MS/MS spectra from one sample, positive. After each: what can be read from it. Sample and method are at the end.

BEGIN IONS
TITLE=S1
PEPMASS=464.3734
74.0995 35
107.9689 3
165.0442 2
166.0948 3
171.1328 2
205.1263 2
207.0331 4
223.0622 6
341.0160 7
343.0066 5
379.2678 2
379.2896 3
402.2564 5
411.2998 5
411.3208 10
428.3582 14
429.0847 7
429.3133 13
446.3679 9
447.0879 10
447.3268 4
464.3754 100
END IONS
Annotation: Best ion formula, uncertain: C28H50NO4+. tR 2.9 min.

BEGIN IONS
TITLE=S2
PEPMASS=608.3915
184.0728 15 C5H15NO4P+
309.2660 1
309.2786 2 C20H37O2+
341.3063 11 C21H41O3+
449.3451 1
449.3613 3 C28H49O4+
467.3406 2
467.3687 4
467.3882 1
548.3328 11 C27H51NO8P+ loss of C3H8O
590.3956 1
591.3776 1
608.3917 100 precursor
END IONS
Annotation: Best ion formula, uncertain: C30H59NO9P+. The call may need more than this one scan. (p = 0.67). tR 2.8 min.

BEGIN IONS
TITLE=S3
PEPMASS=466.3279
155.0106 1 C3H8O5P+
294.3171 27 C20H40N+
312.3285 12
392.2938 4 C20H43NO4P+ loss of C3H6O2
407.3153 1
448.3222 12
466.3288 100 precursor
END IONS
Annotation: Tentatively the lipid LPE O-18:1 (C23H48NO6P, [M+H]+). Another ion of the same compound would help confirm this. (p = 0.50). tR 2.9 min.

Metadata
Source: Mus musculus
Genotype: Bmal1 knockdown (shBmal1 adenovirus)
Material: liver tissue (pooled)
Treatment: 5% ethanol diet, 10 days
Method: positive mode
Title: Metabolomics Workbench ST000674 - GNPS - Bmal1-ethanol based diet and liver injury
Keywords: Metabolomics Workbench, ST000674, MS analysis
